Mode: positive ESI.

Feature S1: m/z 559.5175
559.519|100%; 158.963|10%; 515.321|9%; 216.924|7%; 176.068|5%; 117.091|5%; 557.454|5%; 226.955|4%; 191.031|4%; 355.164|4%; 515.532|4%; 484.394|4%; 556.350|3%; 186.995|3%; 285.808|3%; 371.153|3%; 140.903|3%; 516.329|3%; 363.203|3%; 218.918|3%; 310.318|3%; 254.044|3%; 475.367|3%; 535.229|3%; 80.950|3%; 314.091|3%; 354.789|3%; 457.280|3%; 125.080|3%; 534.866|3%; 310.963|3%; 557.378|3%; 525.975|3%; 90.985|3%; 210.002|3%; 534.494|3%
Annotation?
Ion formula probably C34H68N2NaO2+. This ion alone may not settle the call. RT 11.2 min.

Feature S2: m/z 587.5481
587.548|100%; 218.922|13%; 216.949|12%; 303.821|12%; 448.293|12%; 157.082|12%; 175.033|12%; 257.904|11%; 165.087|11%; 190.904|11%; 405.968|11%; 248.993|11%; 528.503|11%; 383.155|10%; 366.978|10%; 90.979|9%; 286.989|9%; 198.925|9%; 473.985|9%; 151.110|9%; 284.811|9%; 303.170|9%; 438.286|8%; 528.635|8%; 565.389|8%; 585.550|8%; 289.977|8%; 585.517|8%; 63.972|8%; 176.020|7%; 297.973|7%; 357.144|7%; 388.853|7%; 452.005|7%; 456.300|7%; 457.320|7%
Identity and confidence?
Ion formula probably C36H72N2NaO2+. This ion alone may not settle the call. Some main peaks are unassigned, so the spectrum may be mixed. RT 10.4 min.

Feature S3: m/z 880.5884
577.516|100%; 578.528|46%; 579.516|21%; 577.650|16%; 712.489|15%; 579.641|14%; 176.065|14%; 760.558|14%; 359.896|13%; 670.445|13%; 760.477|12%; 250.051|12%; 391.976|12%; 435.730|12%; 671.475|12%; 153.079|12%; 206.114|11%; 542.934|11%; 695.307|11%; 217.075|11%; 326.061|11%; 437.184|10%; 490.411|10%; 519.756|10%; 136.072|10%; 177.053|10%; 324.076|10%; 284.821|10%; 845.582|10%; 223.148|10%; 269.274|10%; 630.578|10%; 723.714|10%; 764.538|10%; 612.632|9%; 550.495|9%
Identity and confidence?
Ion formula probably C45H87NO13P+. RT 9.6 min.
Assigned peaks: 177.053 C10H9O3+; 223.148 C17H19+; 437.184 C26H30O4P+; 490.411 C27H56NO6+; 550.495 C31H69NO4P+; 577.516 C37H69O4+; 578.528 C33H73NO4P+; 579.641 C40H83O+; 630.578 C41H76NO3+; 670.445 C36H64NO10+; 671.475 C37H67O10+; 764.538 C40H79NO10P+ (C5H8O3 lost)

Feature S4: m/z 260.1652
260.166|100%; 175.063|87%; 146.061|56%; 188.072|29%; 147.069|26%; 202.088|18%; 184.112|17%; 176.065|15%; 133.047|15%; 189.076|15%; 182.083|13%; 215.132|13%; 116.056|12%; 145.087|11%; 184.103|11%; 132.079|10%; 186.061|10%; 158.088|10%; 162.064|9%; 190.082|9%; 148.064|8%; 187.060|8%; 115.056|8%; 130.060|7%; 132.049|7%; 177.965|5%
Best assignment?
[M+H]+ of C16H21NO2; probably 2-heptyl-3-hydroxy-4(1H)-Quinolone, CCCCCCCc1nc2ccccc2c(O)c1O or a near isomer. RT 12.0 min.

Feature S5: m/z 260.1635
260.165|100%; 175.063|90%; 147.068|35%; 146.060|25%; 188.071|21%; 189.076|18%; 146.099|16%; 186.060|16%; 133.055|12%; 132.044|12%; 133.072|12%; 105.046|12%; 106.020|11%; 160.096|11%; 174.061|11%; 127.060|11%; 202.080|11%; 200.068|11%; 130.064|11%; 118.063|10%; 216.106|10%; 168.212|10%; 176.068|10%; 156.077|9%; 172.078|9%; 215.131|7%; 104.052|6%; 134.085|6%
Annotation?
[M+H]+ of C16H21NO2; probably 2-heptyl-3-hydroxy-4(1H)-Quinolone, CCCCCCCc1nc2ccccc2c(O)c1O or a near isomer. Likely class: Quinolines and derivatives. RT 12.5 min.
Candidates for C16H21NO2 [M+H]+, with the chance of each: 2-heptyl-3-hydroxy-4(1H)-Quinolone, CCCCCCCc1nc2ccccc2c(O)c1O 43%; none of these 57%
Assigned peaks: 130.064 C9H8N+ (C7H14O2 lost); 132.044 C8H6NO+ (C8H16O lost); 146.060 C9H8NO+ (C7H14O lost); 188.071 C11H10NO2+ (C5H12 lost); 260.165 C16H22NO2+ precursor

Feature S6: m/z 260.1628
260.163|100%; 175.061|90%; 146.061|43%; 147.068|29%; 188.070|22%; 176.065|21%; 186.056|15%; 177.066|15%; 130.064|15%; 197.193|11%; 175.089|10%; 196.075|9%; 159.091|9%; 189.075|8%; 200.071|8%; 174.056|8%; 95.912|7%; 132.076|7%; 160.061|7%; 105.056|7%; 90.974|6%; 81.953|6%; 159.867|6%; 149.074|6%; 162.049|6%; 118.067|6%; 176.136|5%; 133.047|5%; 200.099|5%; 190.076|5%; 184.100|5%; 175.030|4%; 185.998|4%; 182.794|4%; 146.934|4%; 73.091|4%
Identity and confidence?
Tentatively 2-heptyl-3-hydroxy-4(1H)-Quinolone, CCCCCCCc1nc2ccccc2c(O)c1O or a related isomer (C16H21NO2, [M+H]+). Likely class: Quinolines and derivatives. RT 10.4 min.
Candidates for C16H21NO2 [M+H]+, with the chance of each: 2-heptyl-3-hydroxy-4(1H)-Quinolone, CCCCCCCc1nc2ccccc2c(O)c1O 43%; none of these 57%
Assigned peaks: 130.064 C9H8N+ (C7H14O2 lost); 174.056 C10H8NO2+ (C6H14 lost); 188.070 C11H10NO2+ (C5H12 lost); 260.163 C16H22NO2+ precursor

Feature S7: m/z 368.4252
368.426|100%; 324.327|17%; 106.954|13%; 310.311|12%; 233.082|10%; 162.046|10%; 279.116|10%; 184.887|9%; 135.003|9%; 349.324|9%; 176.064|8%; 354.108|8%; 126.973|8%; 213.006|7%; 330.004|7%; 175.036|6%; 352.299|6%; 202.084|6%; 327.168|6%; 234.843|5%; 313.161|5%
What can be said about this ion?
Ion formula probably C25H54N+. A better scan would help confirm this. RT 12.5 min.

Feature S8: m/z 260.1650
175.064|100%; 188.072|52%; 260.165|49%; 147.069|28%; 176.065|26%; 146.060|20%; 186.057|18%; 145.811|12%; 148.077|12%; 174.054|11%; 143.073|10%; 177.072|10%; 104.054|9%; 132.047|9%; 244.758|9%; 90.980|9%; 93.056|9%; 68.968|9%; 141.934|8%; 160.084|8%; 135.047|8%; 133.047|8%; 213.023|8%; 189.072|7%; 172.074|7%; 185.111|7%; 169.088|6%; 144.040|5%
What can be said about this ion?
[M+H]+ of C16H21NO2; probably 2-heptyl-3-hydroxy-4(1H)-Quinolone, CCCCCCCc1nc2ccccc2c(O)c1O or a near isomer. A better scan would help confirm this. RT 11.5 min.
Candidates for C16H21NO2 [M+H]+, with the chance of each: 2-heptyl-3-hydroxy-4(1H)-Quinolone, CCCCCCCc1nc2ccccc2c(O)c1O 38%; none of these 62%
Assigned peaks: 146.060 C9H8NO+ (C7H14O lost); 148.077 C9H10NO+ (C7H12O lost); 172.074 C11H10NO+ (C5H12O lost); 174.054 C10H8NO2+ (C6H14 lost); 260.165 C16H22NO2+ precursor

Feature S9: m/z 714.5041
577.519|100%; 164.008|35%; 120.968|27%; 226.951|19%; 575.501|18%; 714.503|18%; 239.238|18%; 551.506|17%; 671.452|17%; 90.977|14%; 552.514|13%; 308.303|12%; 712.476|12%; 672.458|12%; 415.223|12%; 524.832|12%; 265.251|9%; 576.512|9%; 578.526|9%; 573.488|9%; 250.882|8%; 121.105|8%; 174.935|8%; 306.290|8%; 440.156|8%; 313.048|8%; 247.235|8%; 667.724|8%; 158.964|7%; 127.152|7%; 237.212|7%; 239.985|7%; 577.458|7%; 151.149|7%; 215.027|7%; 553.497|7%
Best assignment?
C37H74NNaO8P+; most likely C37H74NO8P as [M+Na]+. No structure assigned. Likely class: Glycerophospholipids. RT 13.2 min.
Assigned peaks: 120.968 C2H2O4P+; 151.149 C11H19+; 164.008 C2H8NNaO4P+; 239.238 C16H31O+; 415.223 C19H37NaO6P+; 575.501 C35H68NaO4+ (C2H6NO4P lost); 576.512 C33H71NO4P+ (C4H3NaO4 lost); 577.458 C32H66O6P+ (C5H8NNaO2 lost); 578.526 C33H73NO4P+ (C4HNaO4 lost); 672.458 C34H68NNaO8P+ (C3H6 lost); 714.503 C37H74NNaO8P+ precursor

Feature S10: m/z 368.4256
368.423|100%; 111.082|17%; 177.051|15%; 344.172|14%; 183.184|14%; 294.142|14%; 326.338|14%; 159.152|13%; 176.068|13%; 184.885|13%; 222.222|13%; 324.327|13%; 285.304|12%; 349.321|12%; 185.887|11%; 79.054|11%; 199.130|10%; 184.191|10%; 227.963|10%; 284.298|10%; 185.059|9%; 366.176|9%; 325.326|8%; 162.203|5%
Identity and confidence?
The ion is C25H54N+. A better scan would help confirm this. Some main peaks are unassigned, so the spectrum may be mixed. RT 10.4 min.

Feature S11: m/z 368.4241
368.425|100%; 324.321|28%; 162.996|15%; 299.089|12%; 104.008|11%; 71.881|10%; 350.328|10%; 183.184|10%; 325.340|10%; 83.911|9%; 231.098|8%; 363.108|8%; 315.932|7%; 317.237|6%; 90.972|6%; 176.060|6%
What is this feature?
Ion formula probably C25H54N+. A better scan would help confirm this. RT 12.0 min.

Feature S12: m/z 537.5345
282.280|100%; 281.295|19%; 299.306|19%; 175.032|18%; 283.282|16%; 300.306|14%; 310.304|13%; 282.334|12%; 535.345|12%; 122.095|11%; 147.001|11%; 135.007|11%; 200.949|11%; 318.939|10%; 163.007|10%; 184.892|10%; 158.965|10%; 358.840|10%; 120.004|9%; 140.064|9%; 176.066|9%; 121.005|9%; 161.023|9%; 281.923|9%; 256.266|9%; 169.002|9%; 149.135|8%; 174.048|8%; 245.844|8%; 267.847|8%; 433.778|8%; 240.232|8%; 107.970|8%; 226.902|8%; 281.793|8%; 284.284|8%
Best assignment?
Ion formula probably C34H69N2O2+. RT 11.1 min.
Candidates for C34H68N2O2 [M+H]+, with the chance of each: N-[2-(hexadecanoylamino)ethyl]hexadecanamide, CCCCCCCCCCCCCCCC(=O)NCCNC(=O)CCCCCCCCCCCCCCC 20%; 2-hexyl-N-[2-(2-hexyldecanoylamino)ethyl]decanamide, CCCCCCCCC(CCCCCC)C(=O)NCCNC(=O)C(CCCCCC)CCCCCCCC 3%; none of these 77%
Assigned peaks: 122.095 C8H12N+; 240.232 C15H30NO+; 281.295 C18H37N2+; 282.280 C18H36NO+; 299.306 C18H39N2O+

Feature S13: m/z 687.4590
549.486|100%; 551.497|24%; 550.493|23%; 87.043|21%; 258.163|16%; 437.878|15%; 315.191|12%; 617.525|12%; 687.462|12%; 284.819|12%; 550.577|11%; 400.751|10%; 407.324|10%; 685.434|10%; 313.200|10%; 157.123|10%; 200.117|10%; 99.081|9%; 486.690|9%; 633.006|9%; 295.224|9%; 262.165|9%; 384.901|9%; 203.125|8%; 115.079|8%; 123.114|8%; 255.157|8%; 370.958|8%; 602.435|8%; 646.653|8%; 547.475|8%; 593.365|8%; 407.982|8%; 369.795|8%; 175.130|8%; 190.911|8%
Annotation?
Unknown. RT 9.9 min.

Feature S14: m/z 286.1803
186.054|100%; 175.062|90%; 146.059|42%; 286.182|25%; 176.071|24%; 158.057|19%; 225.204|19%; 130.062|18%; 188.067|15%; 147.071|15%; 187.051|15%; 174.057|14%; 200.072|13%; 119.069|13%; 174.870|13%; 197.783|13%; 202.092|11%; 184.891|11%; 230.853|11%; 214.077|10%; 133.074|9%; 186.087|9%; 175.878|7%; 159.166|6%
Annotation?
C18H24NO2+; most likely C18H23NO2 as [M+H]+. No structure assigned. RT 10.5 min.
Candidates for C18H23NO2 [M+H]+, with the chance of each: 1-hydroxy-2-(non-1-en-1-yl)quinolin-4-one, CCCCCCCC=Cc1cc(=O)c2ccccc2n1O 15%; 3-(3-cyclohexylpropyl)-4-hydroxy-1H-quinolin-2-one, O=c1[nH]c2ccccc2c(O)c1CCCC1CCCCC1 9%; O=c1[nH]c2cc(O)ccc2cc1CCCC1CCCCC1 (in silico) 4%; 1-hydroxy-2-[(E)-non-2-enyl]quinolin-4-one, CCCCCCC=CCc1cc(=O)c2ccccc2n1O 3%; none of these 69%
Assigned peaks: 146.059 C9H8NO+ (C9H16O lost); 176.071 C10H10NO2+ (C8H14 lost); 186.054 C11H8NO2+ (C7H16 lost); 286.182 C18H24NO2+ precursor

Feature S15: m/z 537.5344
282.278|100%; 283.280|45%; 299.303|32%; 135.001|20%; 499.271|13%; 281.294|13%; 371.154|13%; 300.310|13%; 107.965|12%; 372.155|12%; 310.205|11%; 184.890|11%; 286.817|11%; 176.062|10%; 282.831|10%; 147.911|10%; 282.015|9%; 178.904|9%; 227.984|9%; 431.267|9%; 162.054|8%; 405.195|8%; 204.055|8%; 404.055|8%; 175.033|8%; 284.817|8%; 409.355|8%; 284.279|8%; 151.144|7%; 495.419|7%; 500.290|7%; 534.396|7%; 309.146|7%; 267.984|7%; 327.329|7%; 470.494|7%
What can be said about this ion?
Ion formula probably C34H69N2O2+. Some main peaks are unassigned, so the spectrum may be mixed. RT 10.5 min.

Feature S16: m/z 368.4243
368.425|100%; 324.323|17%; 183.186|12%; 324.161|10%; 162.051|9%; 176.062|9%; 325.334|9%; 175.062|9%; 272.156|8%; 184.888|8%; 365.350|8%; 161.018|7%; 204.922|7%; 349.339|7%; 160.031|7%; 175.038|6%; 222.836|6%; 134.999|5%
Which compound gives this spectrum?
Ion formula probably C25H54N+. A better scan would help confirm this. RT 11.6 min.

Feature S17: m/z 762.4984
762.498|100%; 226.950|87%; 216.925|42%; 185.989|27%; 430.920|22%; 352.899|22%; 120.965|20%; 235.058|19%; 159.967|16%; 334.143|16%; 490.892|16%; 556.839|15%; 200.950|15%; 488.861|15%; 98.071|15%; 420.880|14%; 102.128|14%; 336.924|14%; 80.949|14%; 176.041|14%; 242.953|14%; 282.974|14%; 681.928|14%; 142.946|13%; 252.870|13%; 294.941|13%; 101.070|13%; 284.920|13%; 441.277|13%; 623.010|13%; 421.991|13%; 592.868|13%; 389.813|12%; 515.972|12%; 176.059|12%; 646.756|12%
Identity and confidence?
No confident match or formula. RT 13.2 min.

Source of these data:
Mass spectrometer: maXis
Sample: run type: blank
Title: CF Strains Todd Hewitt Agar
MassIVE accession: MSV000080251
